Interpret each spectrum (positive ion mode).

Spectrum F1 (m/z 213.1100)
strong (>30%): 213.110 [C9H18NaO4+ precursor]
medium (5-30%): 88.076 107.086 [C8H11+ (CH7NaO4 lost)] 109.101 [C8H13+ (CH5NaO4 lost)] 115.076 [C6H11O2+ (C3H7NaO2 lost)] 121.101 [C9H13+ (H5NaO4 lost)] 137.096 [C9H13O+ (H5NaO3 lost)] 139.076 [C8H11O2+ (CH7NaO2 lost)] 177.128 195.138
Call: Best ion formula, uncertain: C9H18NaO4+. Elutes at 6.9 min.

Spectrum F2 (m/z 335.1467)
strong (>30%): 263.125 [C13H20NaO4+ (C3H4O2 lost)] 335.146 [C16H24NaO6+ precursor]
medium (5-30%): 131.118 197.165 237.110 [C11H18NaO4+ (C5H6O2 lost)] 267.243 271.169 277.142 [C14H22NaO4+ (C2H2O2 lost)] 317.174 317.216
Call: Likely formula C16H24O6 ([M+Na]+, ion C16H24NaO6+). Elutes at 6.9 min.

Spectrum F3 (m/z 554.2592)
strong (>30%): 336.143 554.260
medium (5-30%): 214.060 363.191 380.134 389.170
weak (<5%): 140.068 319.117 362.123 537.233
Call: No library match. No confident formula. Elutes at 6.9 min.

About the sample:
Organism: Pseudo-nitzschia subpacifica
Acquired on: Q-Exactive
Preparation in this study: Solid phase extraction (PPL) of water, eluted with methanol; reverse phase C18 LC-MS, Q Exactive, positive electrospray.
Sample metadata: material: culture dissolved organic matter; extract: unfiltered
Title: Pseudonitzschia Metabolomes
MassIVE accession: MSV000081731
